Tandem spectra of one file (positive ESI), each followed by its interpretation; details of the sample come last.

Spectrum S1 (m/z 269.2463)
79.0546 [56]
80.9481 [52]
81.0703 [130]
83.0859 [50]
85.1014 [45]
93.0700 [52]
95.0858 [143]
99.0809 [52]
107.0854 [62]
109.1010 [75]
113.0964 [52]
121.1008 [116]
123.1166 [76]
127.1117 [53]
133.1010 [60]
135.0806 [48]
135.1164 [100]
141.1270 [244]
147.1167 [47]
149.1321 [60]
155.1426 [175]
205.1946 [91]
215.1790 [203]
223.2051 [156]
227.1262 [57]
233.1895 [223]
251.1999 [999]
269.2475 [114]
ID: Best ion formula, uncertain: C17H33O2+. Some main peaks are unassigned, so the spectrum may be mixed. The spectrum may be mixed. Elutes at 4.6 min. Energy setting: 25.

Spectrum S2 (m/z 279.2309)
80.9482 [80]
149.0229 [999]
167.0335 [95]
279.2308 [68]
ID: The ion is C18H31O2+. A better scan would help confirm this. Some main peaks are unassigned, so the spectrum may be mixed. The spectrum may be mixed. Elutes at 4.6 min. Energy setting: 25.

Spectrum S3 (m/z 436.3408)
113.1325 [42] <C8H17+>
149.0230 [999] <C8H5O3+>
167.0335 [324] <C8H7O4+>
279.1596 [43] <C16H23O4+ (C10H23N lost)>
ID: Ion C26H46NO4+, likely [M+NH4]+ of C26H42O4; structure open. Class: Benzene and substituted derivatives. Estimated probability 0.83. Elutes at 4.7 min. Energy setting: 25.
Candidates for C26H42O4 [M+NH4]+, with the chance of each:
  0.10 Dinonyl phthalate, CCCCCCCCCOC(=O)c1ccccc1C(=O)OCCCCCCCCC
  0.03 dinonan-2-yl benzene-1,3-dicarboxylate, CCCCCCCC(C)OC(=O)c1cccc(C(=O)OC(C)CCCCCCC)c1
  0.03 Di(2,6-dimethyl-4-heptyl) phthalate, CC(C)CC(CC(C)C)OC(=O)c1ccccc1C(=O)OC(CC(C)C)CC(C)C
  0.84 none of these

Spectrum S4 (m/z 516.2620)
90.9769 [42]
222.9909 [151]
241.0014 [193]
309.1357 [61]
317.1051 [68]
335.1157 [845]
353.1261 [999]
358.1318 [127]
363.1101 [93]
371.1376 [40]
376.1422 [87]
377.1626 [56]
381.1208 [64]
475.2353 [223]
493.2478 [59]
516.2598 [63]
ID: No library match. Ranked ion formulas (unconfirmed): C25H42NO8S+ 0.22. Elutes at 4.7 min. Energy setting: 25.

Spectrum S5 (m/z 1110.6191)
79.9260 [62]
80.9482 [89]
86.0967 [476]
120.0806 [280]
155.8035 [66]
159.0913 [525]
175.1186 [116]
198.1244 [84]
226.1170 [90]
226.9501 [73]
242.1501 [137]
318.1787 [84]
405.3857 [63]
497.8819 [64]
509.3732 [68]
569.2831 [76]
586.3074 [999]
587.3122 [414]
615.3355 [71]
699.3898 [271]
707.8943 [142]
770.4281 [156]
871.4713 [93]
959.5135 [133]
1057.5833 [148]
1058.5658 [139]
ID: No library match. No confident formula. Small ions: 159.0913 C10H11N2+, 120.0806 C8H10N+, 86.0967 C5H12N+. Elutes at 4.7 min. Energy setting: 25.

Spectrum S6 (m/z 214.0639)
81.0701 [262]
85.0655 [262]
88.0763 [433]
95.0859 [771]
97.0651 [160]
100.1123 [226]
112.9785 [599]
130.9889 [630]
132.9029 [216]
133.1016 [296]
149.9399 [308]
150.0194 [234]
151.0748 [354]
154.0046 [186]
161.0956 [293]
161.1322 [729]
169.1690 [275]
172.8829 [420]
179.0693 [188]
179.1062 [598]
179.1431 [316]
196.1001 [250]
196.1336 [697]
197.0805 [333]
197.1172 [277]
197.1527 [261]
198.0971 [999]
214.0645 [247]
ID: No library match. No confident formula. Small ions: 133.1016 C10H13+, 97.0651 C6H9O+, 95.0859 C7H11+, 81.0701 C6H9+. Elutes at 4.7 min. Energy setting: 25.

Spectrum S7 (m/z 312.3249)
90.9768 [66]
256.2629 [999] <C16H34NO+ (C4H8 lost)>
312.3268 [577] <C20H42NO+ (precursor)>
ID: Ion C20H42NO+, likely [M+H]+ of C20H41NO; structure open. Estimated probability 0.82. Elutes at 4.7 min. Energy setting: 25.

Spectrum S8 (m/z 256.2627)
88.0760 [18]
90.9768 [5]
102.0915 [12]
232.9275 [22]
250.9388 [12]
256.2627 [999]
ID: Ion C16H34NO+, likely [M+H]+ of C16H33NO; structure open. Elutes at 4.7 min. Energy setting: 25.

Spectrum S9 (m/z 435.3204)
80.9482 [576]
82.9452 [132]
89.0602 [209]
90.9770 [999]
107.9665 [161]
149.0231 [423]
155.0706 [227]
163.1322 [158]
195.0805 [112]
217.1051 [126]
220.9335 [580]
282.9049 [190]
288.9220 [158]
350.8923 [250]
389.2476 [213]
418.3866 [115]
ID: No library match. No confident formula. Small ions: 155.0706 C8H11O3+, 89.0602 C4H9O2+. Elutes at 4.7 min. Energy setting: 25.

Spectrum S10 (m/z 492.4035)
102.1278 [999] <C6H16N+>
220.9339 [42]
288.9211 [98]
ID: Best ion formula, uncertain: C30H54NO4+. Estimated probability 0.82. Elutes at 4.7 min. Energy setting: 25.

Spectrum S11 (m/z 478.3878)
88.0761 [48] <C4H10NO+>
88.1124 [999] <C5H14N+>
194.9361 [40]
262.9213 [73]
ID: Best ion formula, uncertain: C29H52NO4+. Estimated probability 0.88. Elutes at 4.7 min. Energy setting: 25.

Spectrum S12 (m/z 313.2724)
81.0702 [71] <C6H9+>
83.0858 [59] <C6H11+>
85.1014 [77] <C6H13+>
90.9769 [95]
95.0858 [130] <C7H11+>
96.9219 [21]
97.1013 [56] <C7H13+>
109.1014 [70] <C8H13+>
111.1167 [23] <C8H15+>
123.1168 [58] <C9H15+ (C10H22O3 lost)>
135.1167 [17] <C10H15+ (C9H22O3 lost)>
137.1321 [19] <C10H17+ (C9H20O3 lost)>
151.1476 [18] <C11H19+ (C8H18O3 lost)>
164.9193 [47]
214.1110 [15]
217.1947 [32] <C16H25+ (C3H12O3 lost)>
220.9050 [16]
235.2050 [27] <C16H27O+ (C3H10O2 lost)>
239.2369 [35] <C16H31O+ (C3H6O2 lost)>
248.9003 [63]
253.2161 [20] <C16H29O2+ (C3H8O lost)>
256.2621 [63]
257.2398 [16]
257.2684 [211]
266.9102 [33]
271.2254 [125]
277.2165 [16]
313.2730 [999] <C19H37O3+ (precursor)>
ID: The ion is C19H37O3+. A better scan would help confirm this. Estimated probability 0.96. Elutes at 4.7 min. Energy setting: 25.

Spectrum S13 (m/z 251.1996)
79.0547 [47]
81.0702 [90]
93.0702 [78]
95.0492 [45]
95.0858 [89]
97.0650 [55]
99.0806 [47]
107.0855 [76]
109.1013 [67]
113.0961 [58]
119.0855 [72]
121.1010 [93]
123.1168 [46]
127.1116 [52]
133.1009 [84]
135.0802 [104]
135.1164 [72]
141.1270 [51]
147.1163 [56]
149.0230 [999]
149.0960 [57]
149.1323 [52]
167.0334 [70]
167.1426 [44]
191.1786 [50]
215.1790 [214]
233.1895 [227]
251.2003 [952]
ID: The ion is C16H27O2+. Elutes at 4.7 min. Energy setting: 25.

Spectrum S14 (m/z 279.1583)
80.9482 [51]
149.0230 [999] <C8H5O3+ (C8H18O lost)>
167.0335 [104] <C8H7O4+ (C8H16 lost)>
ID: Tentatively MEHP, CCCCC(CC)COC(=O)c1ccccc1C(=O)O or a related isomer (C16H22O4, [M+H]+). Class: Benzene and substituted derivatives. Estimated probability 0.66. Elutes at 4.7 min. Energy setting: 25.
Candidates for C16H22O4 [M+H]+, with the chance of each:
  0.33 MEHP, CCCCC(CC)COC(=O)c1ccccc1C(=O)O
  0.04 Octyl hydrogen phthalate, CCCCCCCCOC(=O)c1ccccc1C(=O)O
  0.63 none of these

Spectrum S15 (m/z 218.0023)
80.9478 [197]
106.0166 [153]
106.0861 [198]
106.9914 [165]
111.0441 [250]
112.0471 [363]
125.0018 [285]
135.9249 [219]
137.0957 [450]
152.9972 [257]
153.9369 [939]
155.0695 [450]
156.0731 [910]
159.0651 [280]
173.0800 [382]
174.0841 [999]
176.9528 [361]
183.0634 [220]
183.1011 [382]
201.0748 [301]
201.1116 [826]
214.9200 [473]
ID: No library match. No confident formula. Elutes at 4.7 min. Energy setting: 25.

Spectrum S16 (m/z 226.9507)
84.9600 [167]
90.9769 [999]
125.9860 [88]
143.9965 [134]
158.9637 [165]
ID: Reads as inorganic or metal-containing ion. Estimated probability 0.80. Elutes at 4.8 min. Energy setting: 25.

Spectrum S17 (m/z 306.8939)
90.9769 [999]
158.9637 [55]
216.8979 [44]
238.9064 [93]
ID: Reads as inorganic or metal-containing ion. Estimated probability 0.80. Elutes at 4.8 min. Energy setting: 25.

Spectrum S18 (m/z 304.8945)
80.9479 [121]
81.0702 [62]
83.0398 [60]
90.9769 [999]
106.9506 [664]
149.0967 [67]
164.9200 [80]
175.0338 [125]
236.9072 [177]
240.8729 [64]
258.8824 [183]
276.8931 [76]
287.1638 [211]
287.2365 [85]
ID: Reads as inorganic or metal-containing ion. Estimated probability 0.80. Elutes at 4.8 min. Energy setting: 25.

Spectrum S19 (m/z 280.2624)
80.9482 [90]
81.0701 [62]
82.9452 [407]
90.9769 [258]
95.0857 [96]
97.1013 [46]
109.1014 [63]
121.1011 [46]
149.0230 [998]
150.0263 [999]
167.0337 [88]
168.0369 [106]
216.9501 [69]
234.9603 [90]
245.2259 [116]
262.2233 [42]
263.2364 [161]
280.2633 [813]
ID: Best ion formula, uncertain: C18H34NO+. This spectrum alone may not be enough to confirm it. Some main peaks are unassigned, so the spectrum may be mixed. Elutes at 4.8 min. Energy setting: 25.

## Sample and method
Source: Homo sapiens
Instrument: ABI Sciex 6600 TripleTOF
Study design: Untargeted metabolomics of wild-type and circLARP2-deficient (CRISPR knockout) PLC hepatocellular carcinoma cells. The study asks how loss of this circular RNA changes cellular metabolism and lipid content.
Run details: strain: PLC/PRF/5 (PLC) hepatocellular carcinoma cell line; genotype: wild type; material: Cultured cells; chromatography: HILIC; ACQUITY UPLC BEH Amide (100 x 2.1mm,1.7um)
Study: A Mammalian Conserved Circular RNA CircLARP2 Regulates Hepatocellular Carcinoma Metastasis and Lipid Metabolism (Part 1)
